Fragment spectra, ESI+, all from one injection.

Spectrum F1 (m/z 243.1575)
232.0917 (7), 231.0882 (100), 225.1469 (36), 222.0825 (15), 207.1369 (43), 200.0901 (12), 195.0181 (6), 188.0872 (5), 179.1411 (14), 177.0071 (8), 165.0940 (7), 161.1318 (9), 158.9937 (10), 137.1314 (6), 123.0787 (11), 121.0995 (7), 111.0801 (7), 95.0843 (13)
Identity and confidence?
Ion C13H23O4+, likely [M+H]+ of C13H22O4; structure open. Much of the strong signal is not assigned to this ion. RT 134 s.

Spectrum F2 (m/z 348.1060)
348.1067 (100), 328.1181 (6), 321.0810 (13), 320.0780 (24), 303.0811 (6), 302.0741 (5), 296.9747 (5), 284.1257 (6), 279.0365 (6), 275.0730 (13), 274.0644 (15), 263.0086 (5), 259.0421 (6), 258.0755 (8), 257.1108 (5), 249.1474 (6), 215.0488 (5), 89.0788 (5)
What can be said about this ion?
Losses from the precursor: CH3NO to 303.0811. RT 204 s.

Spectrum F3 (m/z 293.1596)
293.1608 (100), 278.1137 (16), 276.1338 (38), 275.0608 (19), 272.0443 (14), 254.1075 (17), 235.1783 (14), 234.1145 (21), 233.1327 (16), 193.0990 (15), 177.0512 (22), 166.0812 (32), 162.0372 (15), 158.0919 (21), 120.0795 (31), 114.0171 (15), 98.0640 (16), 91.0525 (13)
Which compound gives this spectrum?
Ion formula C14H21N4O3+; adduct and structure open. This scan alone may not settle the call. RT 90 s.

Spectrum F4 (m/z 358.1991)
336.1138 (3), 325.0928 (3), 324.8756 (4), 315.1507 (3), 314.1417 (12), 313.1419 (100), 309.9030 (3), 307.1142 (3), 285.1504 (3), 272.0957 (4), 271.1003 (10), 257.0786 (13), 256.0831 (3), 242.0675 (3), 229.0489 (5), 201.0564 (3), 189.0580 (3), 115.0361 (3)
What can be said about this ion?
Best ion formula, uncertain: C21H28NO4+. This scan alone may not settle the call. Estimated probability 0.79. RT 407 s.
Peaks:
- 313.1419 = C19H21O4+ loss of C2H7N
- 257.0786 = C15H13O4+ loss of C6H15N
- 229.0489 = C13H9O4+ loss of C8H19N

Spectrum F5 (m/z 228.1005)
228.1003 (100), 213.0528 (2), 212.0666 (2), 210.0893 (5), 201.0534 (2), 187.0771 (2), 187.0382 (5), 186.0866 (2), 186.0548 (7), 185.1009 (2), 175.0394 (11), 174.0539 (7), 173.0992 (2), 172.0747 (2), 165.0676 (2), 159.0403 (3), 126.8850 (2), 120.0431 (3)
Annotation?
Best ion formula, uncertain: C14H14NO2+. RT 284 s.

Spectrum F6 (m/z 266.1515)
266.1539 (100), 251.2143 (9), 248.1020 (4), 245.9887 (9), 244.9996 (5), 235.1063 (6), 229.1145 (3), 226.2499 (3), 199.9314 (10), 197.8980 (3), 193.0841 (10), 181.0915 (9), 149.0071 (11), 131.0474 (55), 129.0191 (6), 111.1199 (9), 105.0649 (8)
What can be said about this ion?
Ion formula C18H20NO+; adduct and structure open. This scan alone may not settle the call. RT 354 s.

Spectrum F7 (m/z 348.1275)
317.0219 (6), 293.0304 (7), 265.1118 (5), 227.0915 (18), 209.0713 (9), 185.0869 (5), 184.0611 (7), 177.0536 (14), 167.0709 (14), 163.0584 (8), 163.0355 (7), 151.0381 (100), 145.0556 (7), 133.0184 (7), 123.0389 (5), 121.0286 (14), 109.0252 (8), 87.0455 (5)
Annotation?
Best ion formula, uncertain: C14H22NO9+. Estimated probability 0.59. RT 31 s.
Peaks:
- 227.0915 = C11H15O5+ loss of C3H7NO4
- 177.0536 = C10H9O3+ loss of C4H13NO6
- 163.0584 = C6H11O5+ loss of C8H11NO4
- 151.0381 = C8H7O3+ loss of C6H15NO6
- 121.0286 = C7H5O2+

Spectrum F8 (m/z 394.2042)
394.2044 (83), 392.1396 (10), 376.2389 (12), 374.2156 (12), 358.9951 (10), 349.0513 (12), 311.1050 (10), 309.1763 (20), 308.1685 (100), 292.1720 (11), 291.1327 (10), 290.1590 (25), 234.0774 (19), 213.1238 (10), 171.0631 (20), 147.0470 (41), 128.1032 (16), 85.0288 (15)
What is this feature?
Low-mass fragments fit 85.0288 C4H5O2+. RT 75 s.

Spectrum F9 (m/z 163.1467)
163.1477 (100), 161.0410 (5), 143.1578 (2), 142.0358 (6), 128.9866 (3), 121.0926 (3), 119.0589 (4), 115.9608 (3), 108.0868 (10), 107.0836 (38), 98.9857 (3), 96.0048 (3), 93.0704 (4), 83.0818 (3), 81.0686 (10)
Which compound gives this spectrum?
Ion formula C12H19+; adduct and structure open. This scan alone may not settle the call. Estimated probability 0.93. RT 370 s.
Peaks:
- 163.1477 = C12H19+ precursor
- 107.0836 = C8H11+ loss of C4H8
- 93.0704 = C7H9+ loss of C5H10
- 81.0686 = C6H9+ loss of C6H10

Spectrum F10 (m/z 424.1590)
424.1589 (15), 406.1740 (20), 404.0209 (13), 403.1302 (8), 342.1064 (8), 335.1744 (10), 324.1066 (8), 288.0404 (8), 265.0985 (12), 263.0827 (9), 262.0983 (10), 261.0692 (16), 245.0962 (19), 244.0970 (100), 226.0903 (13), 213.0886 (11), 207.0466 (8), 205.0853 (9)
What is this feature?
Ion C20H26NO9+, likely [M+H]+ of C20H25NO9; structure open. This scan alone may not settle the call. Estimated probability 0.88. RT 162 s.
Peaks:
- 424.1589 = C20H26NO9+ precursor
- 324.1066 = C15H18NO7+ loss of C5H8O2
- 245.0962 = C18H13O+ loss of C2H13NO8
- 244.0970 = C14H14NO3+ loss of C6H12O6
- 226.0903 = C7H16NO7+ loss of C13H10O2
- 213.0886 = C14H13O2+
- 207.0466 = C7H11O7+
- 205.0853 = C12H13O3+

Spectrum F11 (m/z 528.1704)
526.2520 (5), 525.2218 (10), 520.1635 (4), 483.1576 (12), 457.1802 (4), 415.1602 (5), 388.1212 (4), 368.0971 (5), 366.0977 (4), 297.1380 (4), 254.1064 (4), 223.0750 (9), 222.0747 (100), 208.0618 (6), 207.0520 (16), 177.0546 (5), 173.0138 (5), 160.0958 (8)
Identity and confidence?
Best ion formula, uncertain: C23H30NO13+. Estimated probability 0.59. RT 116 s.
Peaks:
- 388.1212 = C16H22NO10+ loss of C7H8O3
- 368.0971 = C16H18NO9+ loss of C7H12O4
- 223.0750 = C15H11O2+
- 222.0747 = C11H12NO4+
- 177.0546 = C10H9O3+
- 160.0958 = C7H14NO3+

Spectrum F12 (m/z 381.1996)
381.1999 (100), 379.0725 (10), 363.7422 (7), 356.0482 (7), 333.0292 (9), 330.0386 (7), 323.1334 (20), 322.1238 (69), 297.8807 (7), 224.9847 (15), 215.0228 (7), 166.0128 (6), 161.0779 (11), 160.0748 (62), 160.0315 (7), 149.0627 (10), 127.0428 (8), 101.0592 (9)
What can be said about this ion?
Ion formula C19H29N2O6+; adduct and structure open. This scan alone may not settle the call. Estimated probability 0.96. RT 41 s.
Peaks:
- 381.1999 = C19H29N2O6+ precursor
- 322.1238 = C16H20NO6+ loss of C3H9N
- 166.0128 = C7H4NO4+
- 160.0748 = C10H10NO+
- 101.0592 = C5H9O2+
Candidates, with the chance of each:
- C[N+](C)(C)CCc1c[nH]c2ccc(OC3OC(CO)C(O)C(O)C3O)cc12 as [M]+ (0.14)
- CCN(C)CCc1c[nH]c2ccc(OC3OC(CO)C(O)C(O)C3O)cc12 as [M+H]+ (0.12)
- CC(C)NCCc1c[nH]c2ccc(OC3OC(CO)C(O)C(O)C3O)cc12 as [M+H]+ (in silico) (0.04)
- CCN(C)CCc1c[nH]c2cc(OC3OC(CO)C(O)C(O)C3O)ccc12 as [M+H]+ (0.04)
- none of these (0.66)

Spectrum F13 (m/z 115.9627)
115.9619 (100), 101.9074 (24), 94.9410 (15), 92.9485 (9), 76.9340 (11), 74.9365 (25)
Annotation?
Reads as inorganic or metal-containing ion. This scan alone may not settle the call. Estimated probability 0.69. RT 812 s.

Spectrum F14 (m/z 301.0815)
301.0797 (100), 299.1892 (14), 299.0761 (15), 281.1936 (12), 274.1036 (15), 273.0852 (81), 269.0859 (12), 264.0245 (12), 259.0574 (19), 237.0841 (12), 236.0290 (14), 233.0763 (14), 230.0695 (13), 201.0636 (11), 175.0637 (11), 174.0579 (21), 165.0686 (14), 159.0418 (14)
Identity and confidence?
Losses from the precursor: CO to 273.0852. RT 199 s.

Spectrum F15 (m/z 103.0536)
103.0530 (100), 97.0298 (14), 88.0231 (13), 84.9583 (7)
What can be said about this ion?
Best ion formula, uncertain: C8H7+. Possibly formed in the source. RT 47 s.

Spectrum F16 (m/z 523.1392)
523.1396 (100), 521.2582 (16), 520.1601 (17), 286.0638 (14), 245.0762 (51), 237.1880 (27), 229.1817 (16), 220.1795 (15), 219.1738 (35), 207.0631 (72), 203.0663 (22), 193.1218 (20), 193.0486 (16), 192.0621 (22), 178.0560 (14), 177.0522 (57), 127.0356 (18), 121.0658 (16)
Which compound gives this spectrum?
Ion C22H28NaO13+, likely [M+Na]+ of C22H28O13; structure open. This scan alone may not settle the call. Estimated probability 0.86. RT 127 s.
Peaks:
- 523.1396 = C22H28NaO13+ precursor
- 245.0762 = C12H14NaO4+
- 219.1738 = C15H23O+
- 207.0631 = C11H11O4+
- 203.0663 = C10H12NaO3+
- 193.1218 = C12H17O2+
- 193.0486 = C10H9O4+
- 127.0356 = C4H8NaO3+
Candidates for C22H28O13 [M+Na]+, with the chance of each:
- COc1cc2ccc(=O)oc2cc1OC1OC(COC2OC(C)C(O)C(O)C2O)C(O)C(O)C1O (0.12)
- Cc1cc(=O)c2c(O)cc(OC3OC(C)C(OC4OC(CO)C(O)C(O)C4O)C(O)C3O)cc2o1 (0.03)
- COc1cc2ccc(=O)oc2cc1OC1OC(CO)C(O)C(O)C1OC1OC(C)C(O)C(O)C1O (0.03)
- none of these (0.82)

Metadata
Sample origin: Citrus sinensis
Instrument: maXis 4G
Preparation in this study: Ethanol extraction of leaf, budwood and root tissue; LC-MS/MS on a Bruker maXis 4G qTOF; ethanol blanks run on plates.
This injection: setting: orchard grove; extract: ethanol; strain: Valencia scion; genotype: rootstock Swingle; material: Roots; disease rating: 5
Title: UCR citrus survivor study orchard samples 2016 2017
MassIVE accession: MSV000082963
